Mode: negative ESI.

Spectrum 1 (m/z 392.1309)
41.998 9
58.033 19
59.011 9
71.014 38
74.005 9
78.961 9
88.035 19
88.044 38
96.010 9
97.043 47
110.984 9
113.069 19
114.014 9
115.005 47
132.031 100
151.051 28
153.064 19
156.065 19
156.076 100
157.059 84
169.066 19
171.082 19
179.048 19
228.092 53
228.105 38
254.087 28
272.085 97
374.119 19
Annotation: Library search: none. Formula: undetermined. Losses from the precursor: H2O to 374.119. Low-mass fragments fit 96.010 C4H2NO2-, 71.014 C3H3O2-. Retention 448 s.

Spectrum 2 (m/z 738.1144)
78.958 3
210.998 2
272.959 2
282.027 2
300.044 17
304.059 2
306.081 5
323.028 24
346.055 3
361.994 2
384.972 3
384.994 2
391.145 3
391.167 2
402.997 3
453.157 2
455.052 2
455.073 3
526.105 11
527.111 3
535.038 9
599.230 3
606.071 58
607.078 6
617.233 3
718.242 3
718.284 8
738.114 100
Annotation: Ion formula probably C22H34N3O21P2-. This scan alone may not settle the call. Retention 446 s.

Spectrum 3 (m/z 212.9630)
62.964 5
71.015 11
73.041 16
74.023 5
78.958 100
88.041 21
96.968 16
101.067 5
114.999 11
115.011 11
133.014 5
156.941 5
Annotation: Reads as inorganic or metal-containing ion. This scan alone may not settle the call. Confidence 0.78. Retention 448 s.

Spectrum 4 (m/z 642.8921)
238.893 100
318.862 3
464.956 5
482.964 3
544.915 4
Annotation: Reads as inorganic or metal-containing ion. Confidence 0.80. Retention 443 s.

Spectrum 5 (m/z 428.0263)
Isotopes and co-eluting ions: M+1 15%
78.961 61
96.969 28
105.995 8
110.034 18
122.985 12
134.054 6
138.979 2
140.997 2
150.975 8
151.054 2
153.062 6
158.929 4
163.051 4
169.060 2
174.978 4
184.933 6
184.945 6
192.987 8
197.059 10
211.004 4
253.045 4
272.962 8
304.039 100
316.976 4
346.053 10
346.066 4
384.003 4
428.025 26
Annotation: Composition C11H16N3O11P2-; not identified further. This scan alone may not settle the call. Retention 446 s.

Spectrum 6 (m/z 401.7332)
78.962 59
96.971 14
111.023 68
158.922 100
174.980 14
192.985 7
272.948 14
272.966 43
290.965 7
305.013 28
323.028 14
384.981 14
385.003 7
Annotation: Reads as inorganic or metal-containing ion. Confidence 0.80. Retention 441 s.

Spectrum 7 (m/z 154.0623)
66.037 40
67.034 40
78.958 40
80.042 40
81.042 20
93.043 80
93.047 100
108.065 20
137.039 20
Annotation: [M-H]- of C6H9N3O2; best candidate, uncertain: histidine, NC(Cc1c[nH]cn1)C(=O)O. Some main peaks are unassigned, so the spectrum may be mixed. Retention 448 s.

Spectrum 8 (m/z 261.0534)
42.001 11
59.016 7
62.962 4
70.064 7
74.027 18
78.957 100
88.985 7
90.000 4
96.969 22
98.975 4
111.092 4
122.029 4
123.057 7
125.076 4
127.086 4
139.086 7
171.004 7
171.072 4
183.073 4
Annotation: Reads as inorganic or metal-containing ion. This scan alone may not settle the call. Confidence 0.77. Retention 450 s.

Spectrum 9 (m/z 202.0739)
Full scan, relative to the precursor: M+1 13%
41.999 60 CNO-
55.020 20 C3H3O-
58.034 60
59.011 20
82.029 40 C4H4NO-
83.016 20
84.049 40
86.021 20
86.029 20
100.040 100 C4H6NO2-
101.022 20
112.041 20 C5H6NO2- (C3H6O3 lost)
Annotation: Likely formula C8H13NO5 ([M-H]-, ion C8H12NO5-). Confidence 0.88. Retention 441 s.

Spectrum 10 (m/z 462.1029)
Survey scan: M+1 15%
78.959 29 O3P-
96.969 6 H2O4P-
171.008 100
Annotation: Likely formula C14H26NO14P ([M-H]-, ion C14H25NO14P-). Confidence 0.86. Retention 449 s.
Structure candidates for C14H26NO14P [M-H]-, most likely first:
- 0.17 CC(=O)NC1C(O)CC(OP(=O)(O)OCC(O)CO)(C(=O)O)OC1C(O)C(O)CO (in silico)
- 0.83 something else

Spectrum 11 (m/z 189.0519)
41.999 4 CNO-
44.013 8 CH2NO-
71.013 4 C3H3O2-
72.046 2
73.041 100 C2H5N2O-
74.025 18 C2H4NO2-
78.959 52
88.043 42
101.073 4 C4H9N2O- (C2O4 lost)
110.024 2
110.986 2
115.005 4 C4H3O4- (C2H6N2O lost)
138.917 2
138.927 5
145.057 2
156.935 2
Annotation: [M-H]- of C6H10N2O5; probably Glycyl-dl-aspartic acid, NCC(=O)NC(CC(=O)O)C(=O)O or a near isomer. Likely class: Carboxylic acids and derivatives. Confidence 0.78. Retention 448 s.
Structure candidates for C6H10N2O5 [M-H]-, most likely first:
- 0.78 Glycyl-dl-aspartic acid, NCC(=O)NC(CC(=O)O)C(=O)O
- 0.22 something else

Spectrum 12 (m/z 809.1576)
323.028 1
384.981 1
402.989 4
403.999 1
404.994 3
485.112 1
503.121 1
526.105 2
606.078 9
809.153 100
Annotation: Ion formula probably C25H39N4O22P2-. Confidence 0.69. Retention 443 s.
Structure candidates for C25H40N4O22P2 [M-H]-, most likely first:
- 0.24 CC(=O)NC1C(OC2C(O)C(CO)OC(OP(=O)(O)OP(=O)(O)OCC3OC(n4ccc(=O)[nH]c4=O)C(O)C3O)C2NC(C)=O)OC(CO)C(O)C1O
- 0.18 CC(=O)NC1C(OC2C(CO)OC(OP(=O)(O)OP(=O)(O)OCC3OC(n4ccc(=O)[nH]c4=O)C(O)C3O)C(NC(C)=O)C2O)OC(CO)C(O)C1O
- 0.58 something else

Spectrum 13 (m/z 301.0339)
78.958 100 O3P-
85.042 3
96.972 4
120.013 5
120.966 3
138.931 4
138.985 10
143.045 3
170.951 4
175.011 4
177.030 3
188.958 4
232.909 3
241.014 62 C6H10O8P- (C2H4O2 lost)
Annotation: Ion formula probably C8H14O10P-. Confidence 0.58. Retention 447 s.

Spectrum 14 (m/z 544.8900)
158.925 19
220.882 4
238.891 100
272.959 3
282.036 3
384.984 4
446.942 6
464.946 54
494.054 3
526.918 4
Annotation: Reads as inorganic or metal-containing ion. Confidence 0.65. Retention 441 s.

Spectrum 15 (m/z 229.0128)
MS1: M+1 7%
78.959 100 O3P-
96.969 21 H2O4P-
138.980 3
Annotation: [M-H]- of C5H11O8P; best candidate, uncertain: Ribose-5-phosphate, O=CC(O)C(O)C(O)COP(=O)(O)O. Confidence 0.54. Retention 448 s.
Structure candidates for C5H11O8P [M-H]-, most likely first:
- 0.54 Ribose-5-phosphate, O=CC(O)C(O)C(O)COP(=O)(O)O
- 0.08 Ribose 5-phosphate, O=P(O)(O)OCC1OC(O)C(O)C1O
- 0.06 ribose 1-phosphate, O=P(O)(O)OC1OC(CO)C(O)C1O
- 0.32 something else

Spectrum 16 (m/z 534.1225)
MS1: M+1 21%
78.959 15 O3P-
96.967 3
229.008 9
243.031 100 C13H7O5-
323.021 11
Annotation: Likely formula C17H30NO16P ([M-H]-, ion C17H29NO16P-). Confidence 0.83. Retention 450 s.
Structure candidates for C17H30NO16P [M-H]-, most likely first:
- 0.48 COC1OC(COP(=O)(O)OC2(C(=O)O)CC(O)C(NC(C)=O)C(C(O)C(O)CO)O2)C(O)C1O
- 0.04 CC(=O)NC1C(O)CC(OP(=O)(O)OC2OC(C)C(O)C(O)C2O)(C(=O)O)OC1C(O)C(O)CO (in silico)
- 0.48 something else

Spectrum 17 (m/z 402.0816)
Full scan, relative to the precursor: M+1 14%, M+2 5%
43.020 2
58.030 2
59.014 3
71.014 7 C3H3O2-
78.959 47 O3P-
83.018 5
87.008 100 C3H3O3-
96.965 2
97.027 3
98.060 2
100.042 2
109.030 3
110.062 2
110.987 39
112.038 2
113.024 2
114.053 2
115.009 2
126.052 3
138.059 6
140.071 2
142.053 8
150.054 6
154.050 6 C7H8NO3-
168.063 6
170.050 3
180.066 3
290.090 71
Annotation: Ion formula probably C12H21NO12P-. Likely class: Organooxygen compounds. Confidence 0.83. Retention 449 s.

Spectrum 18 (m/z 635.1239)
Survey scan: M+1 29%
78.958 8 O3P-
87.007 11 CH4NaO3-
91.030 2
96.967 2
115.002 2
142.048 2
190.966 2
210.992 2
243.022 41
244.022 2
272.071 2
279.033 2
283.010 4
289.213 2
290.086 59
301.021 13
322.052 87
323.021 4
343.947 2
344.025 41
344.095 2
345.045 2
346.042 2
391.988 2
392.052 10
406.027 2
617.223 6
635.119 100 C20H29N4NaO16P- precursor
Annotation: [M+Na-2H]- of C20H31N4O16P; best candidate, uncertain: CMP-N-acetyl-beta-neuraminate, CC(=O)NC1C(O)CC(OP(=O)(O)OCC2OC(n3ccc(N)nc3=O)C(O)C2O)(C(=O)O)OC1C(O)C(O)CO. Likely class: Pyrimidine nucleotides. This ion alone may not settle the call. Confidence 0.69. Retention 450 s.

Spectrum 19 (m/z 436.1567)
59.012 14
71.012 14
78.958 10
85.039 7
86.027 10
89.027 17
96.974 10
99.055 7
100.039 74
101.028 17
115.005 17 C4H3O4-
119.034 57 C4H7O4-
122.990 7
127.091 7
142.047 7
153.064 43
160.059 14
171.080 65
197.057 31 C8H9N2O4-
215.067 100 C8H11N2O5-
220.083 10 C8H14NO6-
304.034 17
307.110 31
320.153 7
321.130 23 C12H21N2O8-
346.058 7
392.155 7
436.160 100 C16H26N3O11- precursor
Annotation: Likely formula C16H27N3O11 ([M-H]-, ion C16H26N3O11-). Confidence 0.79. Retention 447 s.

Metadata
Sample origin: Homo sapiens
Mass spectrometer: ABI Sciex 6600 TripleTOF
Study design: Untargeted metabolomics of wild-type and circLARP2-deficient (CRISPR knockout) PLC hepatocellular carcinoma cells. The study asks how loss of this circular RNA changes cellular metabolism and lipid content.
Run details: strain: PLC/PRF/5 (PLC) hepatocellular carcinoma cell line; genotype: circLARP2 knockout; material: Cultured cells; chromatography: HILIC; ACQUITY UPLC BEH Amide (100 x 2.1mm,1.7um)
Study: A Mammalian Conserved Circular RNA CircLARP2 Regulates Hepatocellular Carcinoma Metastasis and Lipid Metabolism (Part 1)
